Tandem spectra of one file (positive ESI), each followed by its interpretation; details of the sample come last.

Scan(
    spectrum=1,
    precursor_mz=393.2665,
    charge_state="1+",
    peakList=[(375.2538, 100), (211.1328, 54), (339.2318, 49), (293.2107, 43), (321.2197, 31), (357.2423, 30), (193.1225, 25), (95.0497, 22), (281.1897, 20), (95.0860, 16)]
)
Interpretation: Fragments with one fitting formula: 95.0860 C7H11+, 95.0497 C6H7O+. Retention time: 5.7 min.

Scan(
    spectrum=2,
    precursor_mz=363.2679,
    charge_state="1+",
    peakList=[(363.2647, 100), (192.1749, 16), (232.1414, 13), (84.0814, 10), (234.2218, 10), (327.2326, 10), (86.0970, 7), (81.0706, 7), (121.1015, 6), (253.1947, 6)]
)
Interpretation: Fragments with one fitting formula: 121.1015 C9H13+, 86.0970 C5H12N+, 84.0814 C5H10N+, 81.0706 C6H9+. Retention time: 5.7 min.

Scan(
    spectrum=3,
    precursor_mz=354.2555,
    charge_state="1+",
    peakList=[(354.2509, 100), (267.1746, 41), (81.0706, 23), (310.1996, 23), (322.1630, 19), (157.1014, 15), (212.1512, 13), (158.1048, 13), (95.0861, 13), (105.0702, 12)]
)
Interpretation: Fragments with one fitting formula: 157.1014 C12H13+, 105.0702 C8H9+, 95.0861 C7H11+, 81.0706 C6H9+. Retention time: 5.8 min.

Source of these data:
Species: Mus musculus
Acquired on: Q Exactive
Study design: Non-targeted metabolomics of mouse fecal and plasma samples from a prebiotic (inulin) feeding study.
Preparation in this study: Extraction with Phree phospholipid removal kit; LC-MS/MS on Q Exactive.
Sample metadata: material: feces; extract: Phree phospholipid removal kit; treatment: inulin prebiotic
Study: Plasma and Fecal Samples
Tags: metabolomics, plasma
MassIVE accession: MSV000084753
